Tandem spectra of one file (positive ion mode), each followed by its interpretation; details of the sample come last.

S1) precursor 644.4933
81.071   0.01
83.086   0.02
85.102   0.16 C6H13+
86.105   0.01
87.045   0.08 C4H7O2+
89.060   1.00 C4H9O2+
90.064   0.04
95.086   0.01
97.102   0.04 C7H13+
99.117   0.03
111.117   0.02
113.133   0.02
117.091   0.08 C6H13O2+
131.070   0.02
133.086   0.51
134.089   0.04
161.117   0.01
169.195   0.02
175.096   0.01
177.112   0.18 C8H17O4+
178.115   0.02
213.222   0.01
221.138   0.04
257.247   0.06 C16H33O2+
258.252   0.01
283.175   0.01
301.273   0.04
459.280   0.02
627.468   0.04 C32H67O11+ (loss of NH3)
628.473   0.02
644.493   0.03 C32H70NO11+ (precursor)
Annotation: [M+NH4]+ of C32H66O11; a weak lead is CCCCCCCCCCCCOCCOCCOCCOCCOCCOCCOCCOCCOCCOCCO or something close to it. Class: Organooxygen compounds. (p = 0.67). Retention 5.5 min.
Chance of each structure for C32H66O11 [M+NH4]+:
- CCCCCCCCCCCCOCCOCCOCCOCCOCCOCCOCCOCCOCCOCCO (67%)
- CC(C)CC(C)CC(CC(C)C)OCCOCCOCCOCCOCCOCCOCCOCCOCCOCCO (3%)
- not listed (30%)

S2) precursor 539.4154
80.055   0.01
83.086   0.02
85.102   0.17 C6H13+
87.045   0.06 C4H7O2+
89.060   1.00 C4H9O2+
90.063   0.05
97.102   0.04
99.117   0.02
102.068   0.01
107.071   0.01
111.117   0.02
113.133   0.01
117.091   0.05 C6H13O2+
131.070   0.01
133.086   0.45
134.089   0.03
169.195   0.02
177.112   0.12 C8H17O4+
221.138   0.02
241.216   0.07 C15H29O2+
257.247   0.02
301.274   0.01
371.227   0.01
447.348   0.01
Annotation: [M+H]+ of C28H58O9; probably Octaethylene glycol monododecyl ether, CCCCCCCCCCCCOCCOCCOCCOCCOCCOCCOCCOCCO or a near isomer. Class: Organooxygen compounds. (p = 0.76). Retention 5.5 min.
Chance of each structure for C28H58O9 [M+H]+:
- Octaethylene glycol monododecyl ether, CCCCCCCCCCCCOCCOCCOCCOCCOCCOCCOCCOCCO (76%)
- not listed (24%)

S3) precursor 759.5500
79.055   0.04 C6H7+
81.070   0.09 C6H9+
85.102   0.16 C6H13+
87.045   0.19 C4H7O2+
89.060   1.00 C4H9O2+
90.063   0.04
91.055   0.05 C7H7+
93.070   0.07 C7H9+
95.086   0.09 C7H11+
97.102   0.04 C7H13+
105.070   0.05 C8H9+
107.086   0.06 C8H11+
109.101   0.05 C8H13+
117.091   0.10 C6H13O2+
119.086   0.06 C9H11+
121.101   0.08 C9H13+
131.070   0.05 C6H11O3+
131.086   0.06 C10H11+
133.086   0.52
134.089   0.03
135.117   0.05 C10H15+
145.101   0.06 C11H13+
147.117   0.05 C11H15+
149.132   0.04
159.117   0.05 C12H15+
161.133   0.04
171.117   0.04
173.132   0.04 C13H17+
175.148   0.04
177.112   0.14 C8H17O4+
187.148   0.03
241.216   0.13 C15H29O2+
309.279   0.06 C20H37O2+
383.294   0.10 C26H39O2+
443.315   0.06
447.346   0.03
Annotation: C38H79O14+; most likely C38H78O14 as [M+H]+. No structure assigned. This scan alone may not settle the call. (p = 0.71). Retention 5.4 min.
Chance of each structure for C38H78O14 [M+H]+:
- CCCCCCCCCCCCOCCOCCOCCOCCOCCOCCOCCOCCOCCOCCOCCOCCOCCO (31%)
- not listed (69%)

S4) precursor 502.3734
85.102   0.22 C6H13+
87.045   0.08 C4H7O2+
89.060   1.00
90.063   0.05
91.055   0.02
93.070   0.06 C7H9+
119.049   0.02
121.065   0.50 C8H9O+
122.068   0.05
133.086   0.70
134.089   0.05
135.080   0.03
147.080   0.12 C10H11O+
149.096   0.04 C10H13O+
163.112   0.03
165.091   0.41 C10H13O2+
166.094   0.05
167.107   0.02
177.112   0.21
178.116   0.02
191.106   0.03
209.117   0.15 C12H17O3+
210.120   0.02
221.137   0.02
247.205   0.23 C17H27O+
248.209   0.05
253.143   0.02
271.154   0.05 C14H23O5+
291.231   0.33
292.235   0.08
315.180   0.04
335.258   0.05
359.206   0.48 C18H31O7+
360.209   0.11
485.347   0.24 C27H49O7+ (loss of NH3)
486.350   0.10
Annotation: [M+NH4]+ of C27H48O7; a weak lead is CCCCCCCCCc1ccc(OCCOCCOCCOCCOCCOCCO)cc1 or something close to it. Class: Benzene and substituted derivatives. (p = 0.51). Retention 5.4 min.
Chance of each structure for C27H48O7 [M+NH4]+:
- CCCCCCC(C)(C)c1ccc(OCCOCCOCCOCCOCCOCCO)cc1 (21%)
- CCCCCCCCCc1ccc(OCCOCCOCCOCCOCCOCCO)cc1 (14%)
- not listed (65%)

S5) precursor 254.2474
79.055   0.04 C6H7+
81.070   0.24 C6H9+
83.086   0.50 C6H11+
84.089   0.03
85.102   0.06 C6H13+
86.061   0.08 C4H8NO+
93.070   0.09 C7H9+
95.086   0.21 C7H11+
97.065   0.13 C6H9O+
97.102   0.42 C7H13+
98.105   0.04
100.076   0.16 C5H10NO+
107.086   0.12 C8H11+
109.101   0.16 C8H13+
111.081   0.13 C7H11O+
111.117   0.14 C8H15+
114.092   0.19 C6H12NO+
121.101   0.19 C9H13+
123.117   0.14 C9H15+
125.096   0.10 C8H13O+
125.132   0.04 C9H17+
128.107   0.12 C7H14NO+
135.117   0.26 C10H15+
137.132   0.09 C10H17+
139.112   0.08 C9H15O+
142.122   0.07 C8H16NO+
149.132   0.19
153.127   0.04 C10H17O+
156.138   0.04 C9H18NO+ (loss of C7H14)
163.148   0.12
177.164   0.04 C13H21+ (loss of C3H11NO)
219.211   0.43 C16H27+ (loss of H2O + NH3)
220.214   0.09
237.221   0.32 C16H29O+ (loss of NH3)
238.224   0.08
254.248   1.00 C16H32NO+ (precursor)
Annotation: C16H32NO+; most likely C16H31NO as [M+H]+. No structure assigned. Class: Fatty Acyls. (p = 0.73). Retention 5.5 min.

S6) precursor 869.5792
79.055   0.02 C6H7+
81.070   0.02 C6H9+
85.102   0.03 C6H13+
87.045   0.08 C4H7O2+
89.060   0.18 C4H9O2+
90.063   0.01
91.055   0.02 C7H7+
93.070   0.02 C7H9+
95.086   0.02 C7H11+
98.985   0.24
105.070   0.01 C8H9+
107.086   0.02 C8H11+
109.101   0.01 C8H13+
117.070   0.01 C9H9+
119.086   0.02 C9H11+
121.065   0.03 C8H9O+
121.101   0.02 C9H13+
130.050   0.02
131.070   0.02 C6H11O3+
131.085   0.02 C10H11+
133.086   0.12
133.101   0.02
134.089   0.01
145.101   0.01 C11H13+
147.080   0.02 C10H11O+
148.060   0.02
149.096   0.01 C10H13O+
171.117   0.01 C13H15+
175.097   0.01 C8H15O4+
177.112   0.03 C8H17O4+
261.221   0.02
291.233   0.01
305.248   0.02
325.273   0.03
447.347   0.01
869.580   1.00 C42H86NaO16+ (precursor)
Annotation: C42H86NaO16+; most likely C42H86O16 as [M+Na]+. No structure assigned. Class: Organooxygen compounds. Another ion of the same compound would help confirm this. (p = 0.77). Retention 5.4 min.

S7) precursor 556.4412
83.086   0.02
85.102   0.16 C6H13+
86.105   0.01
87.045   0.05 C4H7O2+
89.060   1.00 C4H9O2+
90.063   0.05
97.102   0.03
99.117   0.03
111.117   0.03
113.133   0.02
117.091   0.05 C6H13O2+
131.070   0.02
133.086   0.54
134.089   0.04
161.117   0.01
169.195   0.03
177.112   0.17 C8H17O4+
178.115   0.02
213.221   0.01
221.138   0.03
239.149   0.01
257.248   0.06 C16H33O2+
258.251   0.01
283.175   0.02
301.273   0.03
327.201   0.01
371.227   0.05 C16H35O9+
372.230   0.01
539.415   0.08 C28H59O9+ (loss of NH3)
540.419   0.03
556.442   0.02 C28H62NO9+ (precursor)
Annotation: [M+NH4]+ of C28H58O9; a weak lead is Octaethylene glycol monododecyl ether, CCCCCCCCCCCCOCCOCCOCCOCCOCCOCCOCCOCCO or something close to it. Class: Organooxygen compounds. (p = 0.58). Retention 5.5 min.
Chance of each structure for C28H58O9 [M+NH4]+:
- Octaethylene glycol monododecyl ether, CCCCCCCCCCCCOCCOCCOCCOCCOCCOCCOCCOCCO (58%)
- not listed (42%)

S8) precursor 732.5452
83.086   0.02
85.102   0.16 C6H13+
86.105   0.01
87.045   0.11 C4H7O2+
89.060   1.00 C4H9O2+
90.063   0.04
97.102   0.04
98.985   0.07
99.117   0.03
107.071   0.01
111.117   0.03
113.133   0.02
117.091   0.09 C6H13O2+
131.070   0.03
133.086   0.53
134.089   0.04
135.101   0.01
161.117   0.02
169.195   0.03
175.096   0.02
177.112   0.18 C8H17O4+
178.115   0.02
213.221   0.02
221.138   0.04
257.247   0.05 C16H33O2+
265.164   0.01
301.273   0.03
447.348   0.01
715.518   0.02
716.522   0.01
732.547   0.03 C36H78NO13+ (precursor)
Annotation: [M+NH4]+ of C36H74O13; a weak lead is CCCCCCCCCCCCOCCOCCOCCOCCOCCOCCOCCOCCOCCOCCOCCOCCO or something close to it. Class: Organooxygen compounds. (p = 0.55). Retention 5.4 min.
Chance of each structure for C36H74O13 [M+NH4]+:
- CCCCCCCCCCCCOCCOCCOCCOCCOCCOCCOCCOCCOCCOCCOCCOCCO (55%)
- not listed (45%)

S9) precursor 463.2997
79.055   0.03 C6H7+
81.070   0.04 C6H9+
83.086   0.02 C6H11+
85.102   0.02 C6H13+
87.045   0.02 C4H7O2+
89.060   0.07
93.070   0.05 C7H9+
95.086   0.04 C7H11+
97.102   0.01 C7H13+
98.985   0.02
107.086   0.05 C8H11+
109.101   0.03 C8H13+
111.042   0.01 C4H8NaO2+
119.086   0.01 C9H11+
121.065   0.02 C8H9O+
121.101   0.06 C9H13+
122.105   0.01
123.117   0.02 C9H15+
127.037   0.01 C4H8NaO3+
133.086   0.05
135.117   0.05 C10H15+
136.120   0.01
149.132   0.05 C11H17+
150.136   0.01
163.148   0.02 C12H19+
177.112   0.02
177.164   0.01 C13H21+
199.094   0.01 C8H16NaO4+
205.195   0.16 C15H25+
206.198   0.05
253.216   0.02 C16H29O2+
265.216   0.01
325.236   0.01
337.161   0.02 C16H26NaO6+
405.260   0.01 C22H38NaO5+ (loss of C3H6O)
463.303   1.00 C25H44NaO6+ (precursor)
Annotation: C25H44NaO6+; most likely C25H44O6 as [M+Na]+. No structure assigned. Another ion of the same compound would help confirm this. (p = 0.84). Retention 5.4 min.

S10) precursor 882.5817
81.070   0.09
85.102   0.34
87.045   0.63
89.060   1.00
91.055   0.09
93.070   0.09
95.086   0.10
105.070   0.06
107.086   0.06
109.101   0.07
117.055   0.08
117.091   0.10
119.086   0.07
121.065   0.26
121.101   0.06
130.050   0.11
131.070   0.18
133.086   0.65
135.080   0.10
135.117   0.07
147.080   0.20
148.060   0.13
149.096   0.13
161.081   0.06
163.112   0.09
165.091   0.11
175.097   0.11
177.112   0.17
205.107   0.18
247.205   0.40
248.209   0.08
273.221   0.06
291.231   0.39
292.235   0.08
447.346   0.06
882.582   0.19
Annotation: By mass alone: 135.117 C10H15+, 130.050 C5H8NO3+, 121.101 C9H13+, 119.086 C9H11+, 117.055 C5H9O3+, 109.101 C8H13+, 107.086 C8H11+, 105.070 C8H9+, 95.086 C7H11+, 93.070 C7H9+, 91.055 C7H7+, 89.060 C4H9O2+, 87.045 C4H7O2+, 85.102 C6H13+, 81.070 C6H9+. Commonly read as 89.060 (polyethylene glycol unit), though other structures fit. Retention 5.5 min.

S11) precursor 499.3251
79.055   0.28 C6H7+
81.070   0.83 C6H9+
83.086   0.17 C6H11+
85.102   0.11 C6H13+
87.044   0.12 C4H7O2+
89.060   0.37
91.055   0.24 C7H7+
93.070   0.56 C7H9+
95.086   1.00 C7H11+
96.089   0.08
97.101   0.14 C7H13+
105.070   0.27 C8H9+
107.086   0.57 C8H11+
109.101   0.61 C8H13+
119.086   0.39 C9H11+
121.065   0.17 C8H9O+
121.101   0.74 C9H13+
122.105   0.09
123.117   0.31 C9H15+
133.086   0.21
133.101   0.44
135.117   0.61 C10H15+
137.132   0.14 C10H17+
147.117   0.40 C11H15+
149.132   0.57 C11H17+
161.132   0.40 C12H17+
163.148   0.41 C12H19+
175.148   0.37 C13H19+
177.164   0.26 C13H21+
189.163   0.37 C14H21+
203.179   0.30 C15H23+
217.195   0.08 C16H25+
259.242   0.65 C19H31+
260.245   0.17
319.263   0.11 C21H35O2+
447.347   0.09
Annotation: Best ion formula, uncertain: C27H47O8+. (p = 0.56). Retention 5.5 min.

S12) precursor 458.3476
81.070   0.04 C6H9+
85.102   0.25 C6H13+
87.045   0.06 C4H7O2+
89.060   1.00
90.063   0.05
91.055   0.04
93.070   0.10 C7H9+
95.086   0.05 C7H11+
109.102   0.03
121.065   0.83 C8H9O+
121.101   0.03
122.068   0.08
133.086   0.69
134.089   0.06
135.081   0.03
135.117   0.03
147.080   0.11 C10H11O+
149.096   0.04 C10H13O+
163.112   0.04
165.091   0.54 C10H13O2+
166.094   0.06
177.112   0.11
209.117   0.23 C12H17O3+
210.120   0.04
227.127   0.05 C12H19O4+
245.226   0.04
247.205   0.17 C17H27O+
248.209   0.04
263.237   0.03
271.154   0.04 C14H23O5+
291.231   0.20
292.235   0.05
315.180   0.95 C16H27O6+
316.183   0.20
441.321   0.24 C25H45O6+ (loss of NH3)
442.324   0.09
Annotation: [M+NH4]+ of C25H44O6; a weak lead is CCCCCCCCCc1ccc(OCCOCCOCCOCCOCCO)cc1 or something close to it. Class: Benzene and substituted derivatives. (p = 0.51). Retention 5.4 min.
Chance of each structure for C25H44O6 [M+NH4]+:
- CCCCCCC(C)(C)c1ccc(OCCOCCOCCOCCOCCO)cc1 (28%)
- CCCCCCCCCc1ccc(OCCOCCOCCOCCOCCO)cc1 (14%)
- not listed (58%)

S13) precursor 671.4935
81.071   0.02
83.086   0.02
85.102   0.16 C6H13+
86.105   0.01
87.045   0.10 C4H7O2+
89.060   1.00 C4H9O2+
90.063   0.05
93.070   0.01
95.086   0.02
97.102   0.03
99.117   0.02
107.071   0.01
107.086   0.01
111.117   0.02
113.133   0.02
117.091   0.08 C6H13O2+
119.086   0.01
121.101   0.01
131.070   0.03
131.085   0.01
133.086   0.47
134.089   0.03
135.117   0.01
147.117   0.01
159.116   0.01
169.195   0.02
175.096   0.01
177.112   0.13 C8H17O4+
178.116   0.01
213.221   0.01
221.138   0.01
241.216   0.10 C15H29O2+
257.247   0.02
309.279   0.01
311.271   0.01
Annotation: Best ion formula, uncertain: C34H71O12+. Class: Organooxygen compounds. (p = 0.80). Retention 5.4 min.

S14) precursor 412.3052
79.055   0.01
81.070   0.04 C6H9+
83.086   0.03
84.045   0.43 C4H6NO+
85.048   0.02
93.070   0.02
95.086   0.05 C7H11+
97.102   0.03
102.055   0.31 C4H8NO2+
103.058   0.01
107.086   0.01
109.101   0.03
121.101   0.04
123.117   0.01
130.050   0.90 C5H8NO3+
131.053   0.05
135.117   0.03
148.060   1.00 C5H10NO4+
149.064   0.06
149.132   0.01
247.242   0.02
265.252   0.04 C18H33O+
266.255   0.01
412.305   0.02 C23H42NO5+ (precursor)
Annotation: A weak lead: FA 18:1 amide of glutamic acid, C23H41NO5, [M+H]+. (p = 0.52). Retention 5.5 min.

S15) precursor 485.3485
80.055   0.02
81.070   0.03
84.045   0.02
85.102   0.21 C6H13+
87.045   0.09 C4H7O2+
89.060   1.00
90.063   0.05
91.055   0.04 C7H7+
93.070   0.08 C7H9+
95.086   0.03
107.086   0.02
109.101   0.02
117.091   0.02
119.086   0.03
121.065   0.49 C8H9O+
121.101   0.03
122.068   0.04
133.086   0.56
134.089   0.03
135.080   0.04
135.117   0.03
147.080   0.10 C10H11O+
149.096   0.04 C10H13O+
163.112   0.03
165.091   0.30 C10H13O2+
166.094   0.04
177.112   0.15
209.117   0.09 C12H17O3+
247.205   0.19 C17H27O+
248.209   0.04
271.154   0.03
291.231   0.19 C19H31O2+
292.235   0.05
359.206   0.11 C18H31O7+
360.209   0.02
447.346   0.02
Annotation: [M+H]+ of C27H48O7; a weak lead is CCCCCCCCCc1ccc(OCCOCCOCCOCCOCCOCCO)cc1 or something close to it. Class: Benzene and substituted derivatives. (p = 0.51). Retention 5.4 min.
Chance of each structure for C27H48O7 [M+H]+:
- CCCCCCCCCc1ccc(OCCOCCOCCOCCOCCOCCO)cc1 (12%)
- CCCCCCC(C)(C)c1ccc(OCCOCCOCCOCCOCCOCCO)cc1 (12%)
- not listed (76%)

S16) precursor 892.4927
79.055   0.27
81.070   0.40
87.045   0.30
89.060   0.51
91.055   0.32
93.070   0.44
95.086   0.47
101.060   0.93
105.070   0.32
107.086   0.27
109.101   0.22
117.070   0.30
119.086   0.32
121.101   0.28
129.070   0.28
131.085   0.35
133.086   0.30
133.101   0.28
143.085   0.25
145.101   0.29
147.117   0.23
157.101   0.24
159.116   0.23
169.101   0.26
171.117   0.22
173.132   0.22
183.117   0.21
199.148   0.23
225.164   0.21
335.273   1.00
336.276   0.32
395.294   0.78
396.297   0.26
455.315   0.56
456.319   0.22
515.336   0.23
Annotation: By mass alone: 173.132 C13H17+, 171.117 C13H15+, 169.101 C13H13+, 159.116 C12H15+, 157.101 C12H13+, 147.117 C11H15+, 145.101 C11H13+, 143.085 C11H11+, 131.085 C10H11+, 129.070 C10H9+, 121.101 C9H13+, 119.086 C9H11+, 117.070 C9H9+, 109.101 C8H13+, 107.086 C8H11+, 105.070 C8H9+, 95.086 C7H11+, 93.070 C7H9+, 91.055 C7H7+, 89.060 C4H9O2+, 87.045 C4H7O2+, 81.070 C6H9+, 79.055 C6H7+. Commonly read as 91.055 (benzyl or tropylium), 89.060 (polyethylene glycol unit), though other structures fit. Retention 5.4 min.

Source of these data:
Organism or sample type: Homo sapiens
Mass spectrometer: Q Exactive
Preparation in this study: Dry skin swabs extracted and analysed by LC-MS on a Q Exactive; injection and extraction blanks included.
Material: skin swab, left hip (dry swab)
Time: 12 days since placement
Clinical group: post rupture
Project: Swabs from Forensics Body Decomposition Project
